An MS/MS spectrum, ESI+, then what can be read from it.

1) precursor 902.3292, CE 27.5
[68.998,1],[69.034,12] [C4H5O+],[71.050,2],[73.029,4],[81.034,14] [C5H5O+],[85.029,39] [C4H5O2+],[87.008,15] [C3H3O3+],[97.029,16] [C5H5O2+],[99.045,7] [C5H7O2+],[103.055,3],[105.019,16] [C3H5O4+],[105.070,1],[107.050,4],[108.045,5],[109.029,16] [C6H5O2+],[117.019,2],[126.055,3],[127.039,28] [C6H7O3+],[129.019,2],[131.049,1],[135.081,4],[139.039,2],[145.050,14] [C6H9O4+],[154.063,18] [C8H10O3+•],[159.029,9] [C6H7O5+],[163.076,18] [C10H11O2+],[195.102,100] [C11H15O3+],[213.040,2],[230.066,1],[231.050,10] [C9H11O7+],[248.077,6] [C9H14NO7+],[249.060,3],[266.087,5] [C9H16NO8+],[285.112,1],[303.123,3],[460.181,7] [C20H30NO11+]
Identity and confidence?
Tentative composition C40H56NO22+.

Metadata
Source given for the study: Erythrina variegata
Mass spectrometer: Q Exactive
Data set: Reference metabolome of Erythrina variegata, several tissues, redundant spectra removed
